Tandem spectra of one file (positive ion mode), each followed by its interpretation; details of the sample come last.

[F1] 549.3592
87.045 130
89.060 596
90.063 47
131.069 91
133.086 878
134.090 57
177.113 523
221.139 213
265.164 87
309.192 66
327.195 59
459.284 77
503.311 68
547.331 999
Fragments with one fitting formula: 133.086 C6H13O3+, 89.060 C4H9O2+. Eluted at 173 s.

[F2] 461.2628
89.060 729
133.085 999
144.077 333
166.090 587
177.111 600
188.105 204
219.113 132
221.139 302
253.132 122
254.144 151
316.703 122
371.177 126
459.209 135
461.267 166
Fragments with one fitting formula: 89.060 C4H9O2+. Eluted at 202 s.

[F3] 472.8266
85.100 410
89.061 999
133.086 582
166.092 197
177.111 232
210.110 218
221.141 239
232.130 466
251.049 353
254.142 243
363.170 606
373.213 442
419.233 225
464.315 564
Fragments with one fitting formula: 89.061 C4H9O2+, 85.100 C6H13+. Eluted at 404 s.

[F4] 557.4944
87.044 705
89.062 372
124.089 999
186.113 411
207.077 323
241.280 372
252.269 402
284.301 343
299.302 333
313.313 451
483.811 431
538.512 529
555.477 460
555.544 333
Fragments with one fitting formula: 87.044 C4H7O2+. Eluted at 554 s.

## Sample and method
Species: Homo sapiens
Acquired on: maXis impact HD
Material: stool (fecal swab)
Method: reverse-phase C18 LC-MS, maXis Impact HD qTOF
Extract: 90% ethanol-water
Study: American Gut Phase 1 - Metabolomics
MassIVE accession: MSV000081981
